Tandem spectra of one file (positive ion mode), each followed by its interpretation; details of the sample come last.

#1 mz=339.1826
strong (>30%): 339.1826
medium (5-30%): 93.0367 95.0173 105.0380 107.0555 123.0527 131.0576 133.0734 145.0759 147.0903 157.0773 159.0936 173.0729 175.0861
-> Low-mass fragments fit 145.0759 C9H9N2+. No formula scored well. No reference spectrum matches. RT = 3.3 min

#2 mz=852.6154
strong (>30%): 184.0521 667.6039 [C45H79O3+] 668.6053
medium (5-30%): 85.0671 141.1375 253.2721 428.3065 515.2407 [C25H40O9P+] 533.2525 665.5909 666.5911 669.6121 849.7300 850.6812
-> Best ion formula, uncertain: C48H87NO9P+. RT = 9.3 min

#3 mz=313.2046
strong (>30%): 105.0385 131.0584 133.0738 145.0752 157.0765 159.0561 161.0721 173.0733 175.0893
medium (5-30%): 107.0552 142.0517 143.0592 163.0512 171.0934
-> No formula scored well. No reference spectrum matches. RT = 3.4 min

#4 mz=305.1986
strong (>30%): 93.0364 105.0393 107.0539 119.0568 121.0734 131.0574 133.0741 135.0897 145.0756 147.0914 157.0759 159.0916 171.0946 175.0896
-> Low-mass fragments fit 147.0914 C9H11N2+, 145.0756 C9H9N2+. No formula scored well. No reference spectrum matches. RT = 4.4 min

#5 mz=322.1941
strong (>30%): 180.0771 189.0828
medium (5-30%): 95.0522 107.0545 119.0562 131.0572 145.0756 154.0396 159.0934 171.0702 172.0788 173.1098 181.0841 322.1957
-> Low-mass fragments fit 145.0756 C9H9N2+. No formula scored well. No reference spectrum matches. RT = 5.6 min

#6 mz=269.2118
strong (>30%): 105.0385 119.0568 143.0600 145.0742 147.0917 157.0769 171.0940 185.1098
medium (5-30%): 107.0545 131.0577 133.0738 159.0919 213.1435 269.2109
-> No formula scored well. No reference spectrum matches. RT = 4.8 min

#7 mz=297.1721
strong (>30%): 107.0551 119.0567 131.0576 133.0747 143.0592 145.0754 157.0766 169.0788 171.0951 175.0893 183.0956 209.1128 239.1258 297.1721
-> No formula scored well. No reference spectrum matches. RT = 4.4 min

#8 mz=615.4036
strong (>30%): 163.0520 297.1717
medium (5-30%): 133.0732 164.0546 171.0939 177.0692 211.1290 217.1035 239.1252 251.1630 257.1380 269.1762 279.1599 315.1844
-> No formula scored well. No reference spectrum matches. RT = 7.1 min

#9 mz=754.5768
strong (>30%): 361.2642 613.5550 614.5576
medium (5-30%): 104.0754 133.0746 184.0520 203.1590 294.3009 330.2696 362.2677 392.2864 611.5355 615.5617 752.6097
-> Best ion formula, uncertain: C43H81NO7P+. RT = 8.5 min

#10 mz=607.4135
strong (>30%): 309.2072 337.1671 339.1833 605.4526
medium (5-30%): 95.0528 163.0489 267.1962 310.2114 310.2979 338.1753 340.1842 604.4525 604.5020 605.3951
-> No formula scored well. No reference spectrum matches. RT = 9.9 min

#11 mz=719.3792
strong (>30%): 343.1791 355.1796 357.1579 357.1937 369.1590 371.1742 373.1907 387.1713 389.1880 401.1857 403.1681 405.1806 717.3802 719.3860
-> Tentative formulas, best first: C34H59N2O12S+ (94% of fragment height). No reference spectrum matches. RT = 6.0 min

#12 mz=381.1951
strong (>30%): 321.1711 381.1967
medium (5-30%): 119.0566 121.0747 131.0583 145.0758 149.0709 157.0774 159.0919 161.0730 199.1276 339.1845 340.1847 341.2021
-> Losses from the precursor: C2H2O to 339.1845. Low-mass fragments fit 145.0758 C9H9N2+. No formula scored well. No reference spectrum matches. RT = 6.3 min

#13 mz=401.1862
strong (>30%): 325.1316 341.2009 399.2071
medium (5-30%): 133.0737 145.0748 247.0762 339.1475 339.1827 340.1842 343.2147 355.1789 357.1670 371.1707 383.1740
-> Losses from the precursor: H2O to 383.1740, CH2O2 to 355.1789. No formula scored well. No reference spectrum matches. RT = 4.0 min

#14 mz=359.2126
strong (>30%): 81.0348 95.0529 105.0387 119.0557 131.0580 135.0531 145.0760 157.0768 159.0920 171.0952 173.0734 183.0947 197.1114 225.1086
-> Low-mass fragments fit 145.0760 C9H9N2+. No formula scored well. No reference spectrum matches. RT = 6.1 min

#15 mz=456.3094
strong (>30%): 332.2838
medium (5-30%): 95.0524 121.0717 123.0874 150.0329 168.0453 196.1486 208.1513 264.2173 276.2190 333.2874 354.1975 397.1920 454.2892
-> Tentative formulas, best first: C21H47NO7P+ (36% of fragment height). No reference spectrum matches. RT = 5.5 min

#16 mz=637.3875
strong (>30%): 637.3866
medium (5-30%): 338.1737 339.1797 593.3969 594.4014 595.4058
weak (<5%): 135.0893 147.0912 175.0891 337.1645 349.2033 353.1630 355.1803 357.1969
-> Losses from the precursor: CO2 to 593.3969. Low-mass fragments fit 147.0912 C9H11N2+. No formula scored well. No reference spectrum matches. RT = 8.1 min

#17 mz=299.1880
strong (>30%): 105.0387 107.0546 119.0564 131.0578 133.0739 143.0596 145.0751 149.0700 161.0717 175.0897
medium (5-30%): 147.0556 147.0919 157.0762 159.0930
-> Low-mass fragments fit 147.0919 C9H11N2+. No formula scored well. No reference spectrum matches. RT = 6.3 min

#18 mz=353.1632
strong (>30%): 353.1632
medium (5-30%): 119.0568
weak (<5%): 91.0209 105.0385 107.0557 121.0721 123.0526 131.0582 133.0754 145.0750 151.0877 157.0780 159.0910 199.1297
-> No formula scored well. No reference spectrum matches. RT = 4.3 min

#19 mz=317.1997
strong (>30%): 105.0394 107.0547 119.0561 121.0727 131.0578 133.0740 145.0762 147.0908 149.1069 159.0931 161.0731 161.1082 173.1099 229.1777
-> Low-mass fragments fit 149.1069 C9H13N2+, 145.0762 C9H9N2+. No formula scored well. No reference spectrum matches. RT = 7.8 min

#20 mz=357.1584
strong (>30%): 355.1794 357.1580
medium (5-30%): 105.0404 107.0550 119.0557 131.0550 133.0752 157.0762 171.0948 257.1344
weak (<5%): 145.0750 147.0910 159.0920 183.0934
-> No formula scored well. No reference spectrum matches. RT = 4.3 min

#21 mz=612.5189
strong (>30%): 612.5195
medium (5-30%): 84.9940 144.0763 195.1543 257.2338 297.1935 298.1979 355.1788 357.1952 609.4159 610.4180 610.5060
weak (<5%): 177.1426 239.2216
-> Low-mass fragments fit 144.0763 C5H10N3O2+. No formula scored well. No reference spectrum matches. RT = 9.1 min

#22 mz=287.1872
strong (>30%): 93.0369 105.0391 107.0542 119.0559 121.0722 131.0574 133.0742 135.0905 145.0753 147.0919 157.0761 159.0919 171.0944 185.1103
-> Low-mass fragments fit 147.0919 C9H11N2+. No formula scored well. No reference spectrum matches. RT = 4.4 min

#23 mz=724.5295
strong (>30%): 361.2654
medium (5-30%): 104.0757 119.0562 133.0740 203.1588 266.2656 269.2167 279.2567 280.2583 362.2685 364.2528 365.2551 387.2418 [C23H33NO4+•] 583.5078 [C39H67O3+]
-> Best ion formula, uncertain: C41H75NO7P+. Class: Glycerophospholipids. RT = 7.9 min

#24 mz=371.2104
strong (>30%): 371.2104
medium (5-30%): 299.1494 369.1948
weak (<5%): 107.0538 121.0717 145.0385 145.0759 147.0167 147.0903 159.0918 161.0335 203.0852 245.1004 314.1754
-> Low-mass fragments fit 145.0759 C9H9N2+. No formula scored well. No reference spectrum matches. RT = 5.7 min

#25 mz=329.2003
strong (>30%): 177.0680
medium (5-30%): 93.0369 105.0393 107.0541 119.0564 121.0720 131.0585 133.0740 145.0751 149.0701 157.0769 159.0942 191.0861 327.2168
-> No formula scored well. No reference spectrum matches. RT = 4.8 min

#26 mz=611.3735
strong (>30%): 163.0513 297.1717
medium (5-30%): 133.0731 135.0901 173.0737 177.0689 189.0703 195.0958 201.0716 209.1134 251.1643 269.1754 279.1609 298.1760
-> No formula scored well. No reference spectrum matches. RT = 7.2 min

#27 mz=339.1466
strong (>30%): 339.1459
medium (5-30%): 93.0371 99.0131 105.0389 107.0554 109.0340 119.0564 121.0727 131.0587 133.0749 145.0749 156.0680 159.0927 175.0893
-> No formula scored well. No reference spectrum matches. RT = 3.7 min

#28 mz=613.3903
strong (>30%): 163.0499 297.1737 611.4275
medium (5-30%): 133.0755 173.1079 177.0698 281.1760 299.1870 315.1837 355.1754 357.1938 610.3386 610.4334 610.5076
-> Low-mass fragments fit 173.1079 C11H13N2+. No formula scored well. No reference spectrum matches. RT = 8.6 min

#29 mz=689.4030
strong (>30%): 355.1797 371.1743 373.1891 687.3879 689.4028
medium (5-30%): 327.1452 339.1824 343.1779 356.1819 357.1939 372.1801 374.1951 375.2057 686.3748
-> No formula scored well. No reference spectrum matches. RT = 6.7 min

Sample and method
Organism: Sarcophyton glaucum
MS platform: maXis
Study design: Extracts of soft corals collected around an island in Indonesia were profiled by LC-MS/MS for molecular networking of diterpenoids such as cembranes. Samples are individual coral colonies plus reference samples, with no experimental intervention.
Extract: dichloromethane-methanol (1:1)
Method: C18 reverse phase, ESI positive, maXis
Setting: marine, 5-30 m depth
Material: soft coral, dried
Data set: Indonesian Marine Soft Coral in Sabang Island 2020
